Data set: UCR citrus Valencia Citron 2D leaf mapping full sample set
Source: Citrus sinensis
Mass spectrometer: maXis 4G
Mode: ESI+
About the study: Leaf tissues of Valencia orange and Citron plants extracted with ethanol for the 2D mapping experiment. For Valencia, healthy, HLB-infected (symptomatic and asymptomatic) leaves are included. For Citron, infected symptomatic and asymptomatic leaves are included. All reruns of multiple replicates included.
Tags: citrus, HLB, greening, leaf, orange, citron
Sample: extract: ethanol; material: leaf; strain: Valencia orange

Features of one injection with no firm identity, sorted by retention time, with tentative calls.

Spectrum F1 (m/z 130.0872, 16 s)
84.0463 = 4
84.0804 = 54 "C5H10N+ loss of CH2O2"
85.0616 = 2
86.0967 = 2
105.0046 = 3
111.0069 = 2
112.0834 = 12
112.1199 = 3
113.0825 = 1
125.0351 = 2
130.0861 = 100 "C6H12NO2+ precursor"
ID: Likely formula C6H11NO2 ([M+H]+, ion C6H12NO2+). A better scan would help confirm this.

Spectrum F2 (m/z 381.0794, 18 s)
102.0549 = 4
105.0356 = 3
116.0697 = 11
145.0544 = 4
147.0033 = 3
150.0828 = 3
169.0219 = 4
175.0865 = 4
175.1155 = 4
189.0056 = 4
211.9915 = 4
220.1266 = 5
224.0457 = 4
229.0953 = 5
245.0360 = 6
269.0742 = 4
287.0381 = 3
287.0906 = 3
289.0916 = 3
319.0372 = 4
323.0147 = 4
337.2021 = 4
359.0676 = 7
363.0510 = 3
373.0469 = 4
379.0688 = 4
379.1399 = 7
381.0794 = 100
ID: No confident match or formula.

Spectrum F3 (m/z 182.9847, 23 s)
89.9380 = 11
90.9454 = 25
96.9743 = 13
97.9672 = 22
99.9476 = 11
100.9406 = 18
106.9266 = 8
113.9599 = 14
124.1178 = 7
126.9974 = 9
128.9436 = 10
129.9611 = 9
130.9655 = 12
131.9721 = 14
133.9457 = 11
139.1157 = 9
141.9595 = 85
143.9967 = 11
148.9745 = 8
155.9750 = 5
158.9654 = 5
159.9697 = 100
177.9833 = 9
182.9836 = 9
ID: Reads as inorganic or metal-containing ion.

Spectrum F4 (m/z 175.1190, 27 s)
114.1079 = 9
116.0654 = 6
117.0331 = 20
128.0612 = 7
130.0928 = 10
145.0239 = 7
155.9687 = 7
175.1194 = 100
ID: Ion formula probably C6H15N4O2+.

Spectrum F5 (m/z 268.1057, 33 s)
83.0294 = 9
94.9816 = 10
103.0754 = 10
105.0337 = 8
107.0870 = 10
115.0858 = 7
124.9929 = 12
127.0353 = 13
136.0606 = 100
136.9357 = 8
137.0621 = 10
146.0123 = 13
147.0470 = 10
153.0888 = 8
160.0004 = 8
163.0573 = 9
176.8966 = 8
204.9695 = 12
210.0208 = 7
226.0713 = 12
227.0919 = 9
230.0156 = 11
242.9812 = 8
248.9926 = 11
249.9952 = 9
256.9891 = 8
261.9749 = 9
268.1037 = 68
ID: Ion formula C10H14N5O4+; adduct and structure open. A better scan would help confirm this.

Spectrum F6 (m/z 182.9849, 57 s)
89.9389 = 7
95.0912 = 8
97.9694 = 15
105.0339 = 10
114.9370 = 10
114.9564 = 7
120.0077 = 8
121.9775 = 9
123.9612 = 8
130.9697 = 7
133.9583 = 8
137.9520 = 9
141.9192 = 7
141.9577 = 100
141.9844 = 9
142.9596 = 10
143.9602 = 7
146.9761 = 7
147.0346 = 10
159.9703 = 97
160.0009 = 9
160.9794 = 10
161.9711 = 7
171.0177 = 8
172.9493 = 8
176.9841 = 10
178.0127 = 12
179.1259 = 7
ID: Reads as inorganic or metal-containing ion. A better scan would help confirm this.

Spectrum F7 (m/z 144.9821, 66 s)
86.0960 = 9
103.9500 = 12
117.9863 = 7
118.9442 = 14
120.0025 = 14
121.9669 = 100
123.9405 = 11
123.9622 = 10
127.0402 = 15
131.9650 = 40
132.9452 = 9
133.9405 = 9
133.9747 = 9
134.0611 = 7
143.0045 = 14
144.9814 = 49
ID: Ion formula probably C5H2N2NaS+. A better scan would help confirm this. Some main peaks are unassigned, so the spectrum may be mixed.

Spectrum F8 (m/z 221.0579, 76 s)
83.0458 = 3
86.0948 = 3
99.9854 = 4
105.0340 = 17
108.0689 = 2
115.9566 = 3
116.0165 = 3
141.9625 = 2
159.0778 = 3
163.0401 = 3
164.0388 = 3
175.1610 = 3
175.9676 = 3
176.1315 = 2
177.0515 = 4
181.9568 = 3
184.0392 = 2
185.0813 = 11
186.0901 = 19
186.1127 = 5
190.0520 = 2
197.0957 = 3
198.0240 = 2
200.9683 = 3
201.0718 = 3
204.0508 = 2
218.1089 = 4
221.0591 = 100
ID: Ion formula C10H10ClN4+; adduct and structure open. A better scan would help confirm this.

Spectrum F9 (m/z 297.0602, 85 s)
105.0336 = 100 "C7H5O+ loss of C6H8O7"
106.0488 = 7
107.0546 = 5
110.0766 = 7
120.0287 = 5
123.0422 = 5
134.0391 = 5
136.0791 = 5
145.0309 = 8
147.0904 = 5
159.0798 = 3
177.0576 = 16
183.9064 = 6
210.9520 = 4
229.9444 = 3
230.1266 = 5
231.0504 = 4 "C9H11O7+ loss of C4H2O"
251.0501 = 8
255.9797 = 7
263.2354 = 4
269.1610 = 4
293.1577 = 12
297.0636 = 22
ID: Likely formula C13H12O8 ([M+H]+, ion C13H13O8+). A better scan would help confirm this.
Possible structures for C13H12O8 [M+H]+ (probability): 2-(2-benzoyloxy-2-oxoethyl)-2-hydroxybutanedioic acid, O=C(O)CC(O)(CC(=O)OC(=O)c1ccccc1)C(=O)O, p=0.08; 2-benzoyloxypropane-1,2,3-tricarboxylic acid, O=C(O)CC(CC(=O)O)(OC(=O)c1ccccc1)C(=O)O, p=0.05; none of these, p=0.87

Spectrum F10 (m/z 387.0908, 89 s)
117.0271 = 17
145.0270 = 27 "C9H5O2+"
145.0445 = 16
146.0331 = 6
149.0620 = 7
177.0536 = 100 "C10H9O3+ feruloyl acylium"
178.0583 = 29
215.0243 = 6
231.8812 = 6
259.8258 = 6
273.1066 = 6
316.9802 = 7
336.0506 = 6
347.1742 = 3
385.2745 = 3
ID: Likely O-Feruloylgalactaric acid, COc1cc(C=CC(=O)OC(C(=O)O)C(O)C(O)C(O)C(=O)O)ccc1O (C16H18O11, [M+H]+). Likely class: Organooxygen compounds. This ion alone may not settle the call.

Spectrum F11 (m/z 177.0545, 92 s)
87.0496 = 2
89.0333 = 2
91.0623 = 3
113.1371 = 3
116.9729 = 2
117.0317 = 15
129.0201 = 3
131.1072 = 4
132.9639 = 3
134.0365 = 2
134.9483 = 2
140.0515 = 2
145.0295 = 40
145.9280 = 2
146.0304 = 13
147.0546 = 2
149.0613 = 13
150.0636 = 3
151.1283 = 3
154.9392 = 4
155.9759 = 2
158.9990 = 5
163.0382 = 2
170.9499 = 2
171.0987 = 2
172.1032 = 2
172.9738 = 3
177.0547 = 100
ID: Likely formula C10H8O3 ([M+H]+, ion C10H9O3+).

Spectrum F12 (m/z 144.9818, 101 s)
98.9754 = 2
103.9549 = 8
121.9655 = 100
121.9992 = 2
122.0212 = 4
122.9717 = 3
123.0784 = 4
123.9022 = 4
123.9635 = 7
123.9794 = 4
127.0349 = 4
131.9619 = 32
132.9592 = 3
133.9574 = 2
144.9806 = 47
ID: Reads as inorganic or metal-containing ion.

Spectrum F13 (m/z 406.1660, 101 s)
134.0402 = 10
142.0740 = 8
145.0273 = 16 "C9H5O2+"
149.0581 = 15 "C9H9O2+"
157.0663 = 8
159.0375 = 16
177.0540 = 100 "C10H9O3+"
199.0435 = 19
200.0418 = 10
203.0068 = 13
216.0711 = 9
220.0597 = 13 "C11H10NO4+ loss of C13H14O"
222.8967 = 11
222.9741 = 11
233.0303 = 23
240.9813 = 10
242.0837 = 11
259.1030 = 15
260.1129 = 9
277.1201 = 11 "C19H17O2+ loss of C5H7NO3"
285.1249 = 10 "C21H17O+ loss of C3H7NO4"
309.0142 = 10
311.0487 = 9
321.2067 = 10
370.0965 = 11
379.0684 = 10
380.9465 = 10
390.1388 = 10
ID: Likely formula C24H23NO5 ([M+H]+, ion C24H24NO5+). A better scan would help confirm this.

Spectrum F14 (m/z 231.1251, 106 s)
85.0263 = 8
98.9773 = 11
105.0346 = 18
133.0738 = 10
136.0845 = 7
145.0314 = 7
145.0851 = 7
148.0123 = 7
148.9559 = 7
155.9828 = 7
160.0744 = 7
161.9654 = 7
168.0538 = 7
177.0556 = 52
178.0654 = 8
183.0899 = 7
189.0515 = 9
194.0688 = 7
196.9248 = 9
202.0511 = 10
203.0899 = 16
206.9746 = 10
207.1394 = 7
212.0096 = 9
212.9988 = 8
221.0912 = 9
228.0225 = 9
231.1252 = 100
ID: Ion formula probably C12H15N4O+. A better scan would help confirm this.

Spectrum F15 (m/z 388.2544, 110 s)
105.0354 = 9
127.9563 = 11
134.0836 = 16
138.0559 = 9
145.0313 = 19
147.0441 = 7 "C9H7O2+"
153.9523 = 9
166.9498 = 7
177.0546 = 100 "C10H9O3+"
178.0608 = 13
225.1450 = 14
228.9693 = 9
239.0688 = 7
253.1116 = 9
266.0555 = 13
306.8260 = 9
314.9920 = 11
316.1110 = 7
318.9368 = 10
351.0250 = 11
371.0494 = 6
371.2264 = 38 "C16H35O9+ loss of NH3"
372.2326 = 13
374.2404 = 6
ID: Likely Octaethylene glycol, OCCOCCOCCOCCOCCOCCOCCOCCO (C16H34O9, [M+NH4]+). A better scan would help confirm this.
Possible structures for C16H34O9 [M+NH4]+ (probability): Octaethylene glycol, OCCOCCOCCOCCOCCOCCOCCOCCO, p=0.85; none of these, p=0.15

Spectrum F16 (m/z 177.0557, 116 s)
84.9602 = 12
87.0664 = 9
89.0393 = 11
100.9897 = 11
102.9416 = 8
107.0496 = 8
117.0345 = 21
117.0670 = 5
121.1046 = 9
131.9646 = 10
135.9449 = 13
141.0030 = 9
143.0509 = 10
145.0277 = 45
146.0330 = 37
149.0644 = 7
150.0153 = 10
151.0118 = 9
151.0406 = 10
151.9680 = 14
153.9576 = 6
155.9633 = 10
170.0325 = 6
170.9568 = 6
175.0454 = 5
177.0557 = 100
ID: Ion formula probably C10H9O3+.

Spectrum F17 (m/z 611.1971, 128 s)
85.0300 = 10
99.0809 = 10 "C6H11O+"
145.0360 = 9
147.0437 = 10 "C9H7O2+"
148.0676 = 10
153.0174 = 13 "C7H5O4+"
177.0673 = 8
178.0598 = 13
179.0315 = 14
208.0015 = 11
220.1113 = 8
249.0461 = 8 "C5H13O11+"
301.0740 = 20 "C9H17O11+"
301.1604 = 13
303.0866 = 100 "C16H15O6+"
303.1226 = 7 "C17H19O5+"
308.0955 = 14
309.9238 = 9
328.9027 = 7
328.9398 = 12
333.8303 = 10
337.0651 = 17
345.1048 = 11
345.1445 = 8
351.0242 = 10
449.1553 = 23 "C26H25O7+ loss of C2H10O8"
463.1211 = 9 "C22H23O11+ loss of C6H12O4"
465.1439 = 10
ID: [M+H]+ of C28H34O15; a weak lead is Hesperidin, COc1ccc(C2CC(=O)c3c(O)cc(OC4OC(COC5OC(C)C(O)C(O)C5O)C(O)C(O)C4O)cc3O2)cc1O or something close to it.

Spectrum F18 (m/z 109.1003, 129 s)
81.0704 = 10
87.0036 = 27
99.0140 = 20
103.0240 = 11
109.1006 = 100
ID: Ion formula probably C8H13+. A better scan would help confirm this.

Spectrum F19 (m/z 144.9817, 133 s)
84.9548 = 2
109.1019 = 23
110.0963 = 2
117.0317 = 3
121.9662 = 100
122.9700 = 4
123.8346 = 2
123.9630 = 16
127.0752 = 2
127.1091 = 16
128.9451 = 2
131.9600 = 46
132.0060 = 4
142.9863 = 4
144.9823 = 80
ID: Reads as inorganic or metal-containing ion.
